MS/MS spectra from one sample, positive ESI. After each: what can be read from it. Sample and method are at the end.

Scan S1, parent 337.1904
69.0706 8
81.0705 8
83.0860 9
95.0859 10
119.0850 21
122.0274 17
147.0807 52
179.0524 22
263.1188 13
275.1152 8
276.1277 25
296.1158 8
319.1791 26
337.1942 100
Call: Tentative composition C21H25N2O2+. Confidence 0.87.
Annotated peaks: 337.1942 = C21H25N2O2+ precursor; 276.1277 = C18H16N2O+•; 263.1188 = C17H15N2O+ (loss of C4H10O); 147.0807 = C10H11O+; 119.0850 = C9H11+; 95.0859 = C7H11+; 83.0860 = C6H11+; 81.0705 = C6H9+; 69.0706 = C5H9+

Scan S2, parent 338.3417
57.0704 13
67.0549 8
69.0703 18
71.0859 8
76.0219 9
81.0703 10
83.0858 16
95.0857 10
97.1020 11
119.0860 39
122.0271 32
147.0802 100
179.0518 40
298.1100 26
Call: Ion formula C22H44NO+; adduct and structure open.

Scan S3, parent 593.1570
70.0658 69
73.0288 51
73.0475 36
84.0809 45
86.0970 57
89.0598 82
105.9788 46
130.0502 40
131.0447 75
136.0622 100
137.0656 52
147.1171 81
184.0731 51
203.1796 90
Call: Fragments with one fitting formula: 147.1171 C11H15+, 136.0622 C5H6N5+, 130.0502 C5H8NO3+, 89.0598 C4H9O2+, 86.0970 C5H12N+, 84.0809 C5H10N+, 73.0288 C3H5O2+, 70.0658 C4H8N+. Possible markers: 136.0622 (protonated adenine), 89.0598 (polyethylene glycol unit), 84.0809 (lysine or pipecolate immonium). No formula scored well. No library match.

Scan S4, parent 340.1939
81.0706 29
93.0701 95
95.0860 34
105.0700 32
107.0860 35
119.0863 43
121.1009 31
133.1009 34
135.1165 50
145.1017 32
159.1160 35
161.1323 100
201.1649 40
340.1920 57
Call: Fragments with one fitting formula: 145.1017 C11H13+, 119.0863 C9H11+, 107.0860 C8H11+, 105.0700 C8H9+, 95.0860 C7H11+, 93.0701 C7H9+, 81.0706 C6H9+. No formula scored well. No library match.

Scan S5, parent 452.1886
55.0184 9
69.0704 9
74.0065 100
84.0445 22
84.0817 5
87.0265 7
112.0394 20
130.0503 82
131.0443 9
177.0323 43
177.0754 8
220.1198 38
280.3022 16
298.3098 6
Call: Fragments with one fitting formula: 130.0503 C5H8NO3+, 112.0394 C5H6NO2+, 84.0445 C4H6NO+, 69.0704 C5H9+, 55.0184 C3H3O+. Possible markers: 84.0445 (glutamate or glutamine fragment). No formula scored well. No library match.

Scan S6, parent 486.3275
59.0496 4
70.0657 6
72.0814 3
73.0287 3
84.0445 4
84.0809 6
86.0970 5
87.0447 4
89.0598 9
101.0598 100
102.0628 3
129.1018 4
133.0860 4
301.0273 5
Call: Fragments with one fitting formula: 101.0598 C5H9O2+, 89.0598 C4H9O2+, 84.0809 C5H10N+, 70.0657 C4H8N+. No formula scored well. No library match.

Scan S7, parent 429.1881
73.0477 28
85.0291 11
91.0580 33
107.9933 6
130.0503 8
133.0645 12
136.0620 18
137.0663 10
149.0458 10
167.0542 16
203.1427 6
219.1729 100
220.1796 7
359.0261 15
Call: Tentative composition C22H30NaO7+. Confidence 0.80.
Annotated peaks: 219.1729 = C13H24NaO+; 149.0458 = C5H9O5+; 133.0645 = C9H9O+; 85.0291 = C4H5O2+

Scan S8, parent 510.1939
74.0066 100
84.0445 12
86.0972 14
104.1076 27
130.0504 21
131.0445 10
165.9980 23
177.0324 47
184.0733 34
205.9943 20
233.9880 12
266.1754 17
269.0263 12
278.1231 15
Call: Fragments with one fitting formula: 130.0504 C5H8NO3+, 104.1076 C5H14NO+, 86.0972 C5H12N+, 84.0445 C4H6NO+. Possible markers: 104.1076 (choline). No formula scored well. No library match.

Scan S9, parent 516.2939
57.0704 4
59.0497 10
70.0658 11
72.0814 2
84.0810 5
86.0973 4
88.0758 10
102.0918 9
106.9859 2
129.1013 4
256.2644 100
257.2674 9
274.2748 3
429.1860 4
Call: Fragments with one fitting formula: 102.0918 C5H12NO+, 88.0758 C4H10NO+, 70.0658 C4H8N+, 59.0497 C3H7O+. No formula scored well. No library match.

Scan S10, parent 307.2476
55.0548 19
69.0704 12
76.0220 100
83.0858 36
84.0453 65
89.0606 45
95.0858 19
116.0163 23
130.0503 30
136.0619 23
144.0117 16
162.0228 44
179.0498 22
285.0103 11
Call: Ion C16H35O5+, likely [M+H]+ of C16H34O5; structure open. Much of the strong signal is not assigned to this ion.

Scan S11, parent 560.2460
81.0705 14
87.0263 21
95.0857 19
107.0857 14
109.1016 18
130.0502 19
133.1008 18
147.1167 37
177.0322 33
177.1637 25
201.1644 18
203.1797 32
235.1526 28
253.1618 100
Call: Fragments with one fitting formula: 130.0502 C5H8NO3+, 109.1016 C8H13+, 107.0857 C8H11+, 95.0857 C7H11+, 81.0705 C6H9+. No formula scored well. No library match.

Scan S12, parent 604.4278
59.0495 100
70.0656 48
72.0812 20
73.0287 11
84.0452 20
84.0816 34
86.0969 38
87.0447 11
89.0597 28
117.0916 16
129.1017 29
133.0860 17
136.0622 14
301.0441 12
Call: Fragments with one fitting formula: 136.0622 C5H6N5+, 133.0860 C6H13O3+, 117.0916 C6H13O2+, 89.0597 C4H9O2+, 87.0447 C4H7O2+, 86.0969 C5H12N+, 84.0816 C5H10N+, 84.0452 C4H6NO+, 73.0287 C3H5O2+, 72.0812 C4H10N+, 70.0656 C4H8N+, 59.0495 C3H7O+. Possible markers: 133.0860 (polyethylene glycol unit), 89.0597 (polyethylene glycol unit), 84.0816 (lysine or pipecolate immonium). No formula scored well. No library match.

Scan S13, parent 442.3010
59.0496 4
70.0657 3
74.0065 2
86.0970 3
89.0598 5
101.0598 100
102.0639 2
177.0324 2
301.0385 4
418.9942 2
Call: Candidate ion formulas, none certain: C20H44NO9+ (score 0.62, explains 59%). If right, neutral C20H40O9, [M+NH4]+. Assuming C20H44NO9+: peaks explained: 101.0598 C5H9O2+, 89.0598 C4H9O2+, 59.0496 C3H7O+. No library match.

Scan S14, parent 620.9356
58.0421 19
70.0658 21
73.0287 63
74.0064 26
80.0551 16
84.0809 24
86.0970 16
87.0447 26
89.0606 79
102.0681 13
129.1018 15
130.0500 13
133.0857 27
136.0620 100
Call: Fragments with one fitting formula: 136.0620 C5H6N5+, 130.0500 C5H8NO3+, 89.0606 C4H9O2+, 87.0447 C4H7O2+, 86.0970 C5H12N+, 84.0809 C5H10N+, 73.0287 C3H5O2+, 70.0658 C4H8N+. Possible markers: 136.0620 (protonated adenine), 89.0606 (polyethylene glycol unit), 84.0809 (lysine or pipecolate immonium). No formula scored well. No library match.

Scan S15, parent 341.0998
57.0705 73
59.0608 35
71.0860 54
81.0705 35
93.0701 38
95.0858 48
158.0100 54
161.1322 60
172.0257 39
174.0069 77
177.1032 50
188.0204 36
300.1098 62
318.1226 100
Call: Fragments with one fitting formula: 95.0858 C7H11+, 93.0701 C7H9+, 81.0705 C6H9+, 71.0860 C5H11+, 59.0608 C2H7N2+, 57.0705 C4H9+. No formula scored well. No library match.

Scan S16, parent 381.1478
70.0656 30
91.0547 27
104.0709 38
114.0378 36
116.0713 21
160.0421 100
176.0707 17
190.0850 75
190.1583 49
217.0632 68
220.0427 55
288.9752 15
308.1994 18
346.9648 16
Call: Fragments with one fitting formula: 116.0713 C5H10NO2+, 104.0709 C4H10NO2+, 91.0547 C7H7+, 70.0656 C4H8N+. Possible markers: 91.0547 (benzyl or tropylium), 70.0656 (proline immonium). No formula scored well. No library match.

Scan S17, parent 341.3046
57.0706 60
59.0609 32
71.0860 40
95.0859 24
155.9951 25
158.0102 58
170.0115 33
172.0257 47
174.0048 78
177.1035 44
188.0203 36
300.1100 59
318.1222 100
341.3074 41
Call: Tentative composition C21H41O3+. Much of the strong signal is not assigned to this ion.

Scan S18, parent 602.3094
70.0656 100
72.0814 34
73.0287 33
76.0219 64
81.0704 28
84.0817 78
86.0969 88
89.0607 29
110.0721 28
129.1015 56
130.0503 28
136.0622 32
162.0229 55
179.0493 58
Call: Tentative composition C28H48N3O9S+. Confidence 0.55.
Annotated peaks: 162.0229 = C5H8NO3S+; 130.0503 = C5H8NO3+; 110.0721 = C5H8N3+; 89.0607 = C4H9O2+; 86.0969 = C5H12N+; 84.0817 = C5H10N+; 81.0704 = C6H9+; 76.0219 = C2H6NS+; 73.0287 = C3H5O2+; 72.0814 = C4H10N+; 70.0656 = C4H8N+

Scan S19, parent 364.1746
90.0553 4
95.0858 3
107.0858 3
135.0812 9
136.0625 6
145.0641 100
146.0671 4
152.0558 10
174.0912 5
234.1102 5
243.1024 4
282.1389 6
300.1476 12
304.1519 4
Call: Fragments with one fitting formula: 136.0625 C5H6N5+, 135.0812 C9H11O+. No formula scored well. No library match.

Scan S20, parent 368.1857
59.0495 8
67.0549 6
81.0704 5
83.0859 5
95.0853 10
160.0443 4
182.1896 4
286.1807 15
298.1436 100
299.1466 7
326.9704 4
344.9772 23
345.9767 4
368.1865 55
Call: Ion formula C17H31NNaO4S+; adduct and structure open. This ion alone may not settle the call.

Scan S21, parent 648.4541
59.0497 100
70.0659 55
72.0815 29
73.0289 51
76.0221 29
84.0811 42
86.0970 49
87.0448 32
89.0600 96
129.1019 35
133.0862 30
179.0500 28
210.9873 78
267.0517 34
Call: Fragments with one fitting formula: 133.0862 C6H13O3+, 89.0600 C4H9O2+, 87.0448 C4H7O2+, 86.0970 C5H12N+, 84.0811 C5H10N+, 73.0289 C3H5O2+, 72.0815 C4H10N+, 70.0659 C4H8N+, 59.0497 C3H7O+. Possible markers: 133.0862 (polyethylene glycol unit), 89.0600 (polyethylene glycol unit), 84.0811 (lysine or pipecolate immonium). No formula scored well. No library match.

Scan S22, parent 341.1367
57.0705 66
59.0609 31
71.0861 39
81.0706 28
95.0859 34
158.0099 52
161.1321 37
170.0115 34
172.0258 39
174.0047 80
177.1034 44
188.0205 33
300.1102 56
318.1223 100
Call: Fragments with one fitting formula: 95.0859 C7H11+, 81.0706 C6H9+, 71.0861 C5H11+, 59.0609 C2H7N2+, 57.0705 C4H9+. No formula scored well. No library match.

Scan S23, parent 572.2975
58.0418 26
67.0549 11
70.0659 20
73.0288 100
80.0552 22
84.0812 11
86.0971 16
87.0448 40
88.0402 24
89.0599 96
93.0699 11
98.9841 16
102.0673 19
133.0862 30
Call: Likely the lipid LPS 22:5 (C28H46NO9P, [M+H]+). This scan alone may not settle the call. Confidence 0.72.
Annotated peaks: 133.0862 = C6H13O3+; 98.9841 = H4O4P+; 93.0699 = C7H9+; 89.0599 = C4H9O2+; 88.0402 = C3H6NO2+; 87.0448 = C4H7O2+; 86.0971 = C5H12N+; 84.0812 = C5H10N+; 73.0288 = C3H5O2+; 70.0659 = C4H8N+; 67.0549 = C5H7+

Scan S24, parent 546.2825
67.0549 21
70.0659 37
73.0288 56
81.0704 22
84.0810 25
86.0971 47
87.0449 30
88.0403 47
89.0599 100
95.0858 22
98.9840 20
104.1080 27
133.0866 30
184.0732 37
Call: Fragments with one fitting formula: 133.0866 C6H13O3+, 104.1080 C5H14NO+, 95.0858 C7H11+, 89.0599 C4H9O2+, 88.0403 C3H6NO2+, 87.0449 C4H7O2+, 86.0971 C5H12N+, 84.0810 C5H10N+, 81.0704 C6H9+, 73.0288 C3H5O2+, 70.0659 C4H8N+, 67.0549 C5H7+. Possible markers: 133.0866 (polyethylene glycol unit), 104.1080 (choline), 89.0599 (polyethylene glycol unit). No formula scored well. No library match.

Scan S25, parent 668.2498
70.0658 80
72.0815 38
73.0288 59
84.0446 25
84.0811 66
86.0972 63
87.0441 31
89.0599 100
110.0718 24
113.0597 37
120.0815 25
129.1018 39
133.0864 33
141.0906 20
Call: Fragments with one fitting formula: 133.0864 C6H13O3+, 120.0815 C8H10N+, 110.0718 C5H8N3+, 89.0599 C4H9O2+, 87.0441 C4H7O2+, 86.0972 C5H12N+, 84.0811 C5H10N+, 84.0446 C4H6NO+, 73.0288 C3H5O2+, 72.0815 C4H10N+, 70.0658 C4H8N+. Possible markers: 133.0864 (polyethylene glycol unit), 120.0815 (phenylalanine immonium), 110.0718 (histidine immonium). No formula scored well. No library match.

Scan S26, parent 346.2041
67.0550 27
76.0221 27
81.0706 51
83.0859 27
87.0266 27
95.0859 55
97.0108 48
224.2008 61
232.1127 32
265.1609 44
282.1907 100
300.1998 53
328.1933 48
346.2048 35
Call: Ion C17H32NO4S+, likely [M+H]+ of C17H31NO4S; structure open. Likely class: Carboxylic acids and derivatives. Confidence 0.84.
Annotated peaks: 346.2048 = C17H32NO4S+ precursor; 300.1998 = C16H30NO2S+ (loss of CH2O2); 282.1907 = C16H28NOS+ (loss of CH2O2 + H2O); 97.0108 = C5H5S+; 95.0859 = C7H11+; 87.0266 = C4H7S+; 83.0859 = C6H11+; 81.0706 = C6H9+; 76.0221 = C2H6NS+; 67.0550 = C5H7+
Structure candidates for C17H31NO4S [M+H]+, most likely first: O=C(O)CCCCCCCCCCCCC1NC(C(=O)O)CS1 (in silico): 12%; not listed: 88%

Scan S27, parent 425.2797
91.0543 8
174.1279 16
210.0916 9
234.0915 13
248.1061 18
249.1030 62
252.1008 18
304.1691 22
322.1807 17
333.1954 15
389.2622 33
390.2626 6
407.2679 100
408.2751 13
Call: Ion C26H37N2O3+, likely [M+H]+ of C26H36N2O3; structure open.

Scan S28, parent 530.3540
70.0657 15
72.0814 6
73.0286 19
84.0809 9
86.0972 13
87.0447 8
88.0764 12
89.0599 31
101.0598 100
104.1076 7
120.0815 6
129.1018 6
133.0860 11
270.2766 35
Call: Fragments with one fitting formula: 133.0860 C6H13O3+, 120.0815 C8H10N+, 104.1076 C5H14NO+, 101.0598 C5H9O2+, 89.0599 C4H9O2+, 88.0764 C4H10NO+, 87.0447 C4H7O2+, 86.0972 C5H12N+, 84.0809 C5H10N+, 73.0286 C3H5O2+, 72.0814 C4H10N+, 70.0657 C4H8N+. Possible markers: 89.0599 (polyethylene glycol unit), 70.0657 (proline immonium). No formula scored well. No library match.

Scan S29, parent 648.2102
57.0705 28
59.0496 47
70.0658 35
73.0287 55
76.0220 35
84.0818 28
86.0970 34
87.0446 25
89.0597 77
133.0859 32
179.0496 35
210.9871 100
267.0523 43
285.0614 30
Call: Fragments with one fitting formula: 89.0597 C4H9O2+, 87.0446 C4H7O2+, 86.0970 C5H12N+, 73.0287 C3H5O2+, 70.0658 C4H8N+, 59.0496 C3H7O+, 57.0705 C4H9+. Possible markers: 89.0597 (polyethylene glycol unit), 70.0658 (proline immonium). No formula scored well. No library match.

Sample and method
Species named by the depositors: Rattus norvegicus
MS platform: Thermo Q Exactive HF-X Orbitrap
Sample: method: positive ion mode, reversed phase HSS T3; chromatography: Reversed phase; ACQUITY UPLC HSS T3 (100 x 2.1mm,1.8um); material: Rat H9C2 cell line
Study: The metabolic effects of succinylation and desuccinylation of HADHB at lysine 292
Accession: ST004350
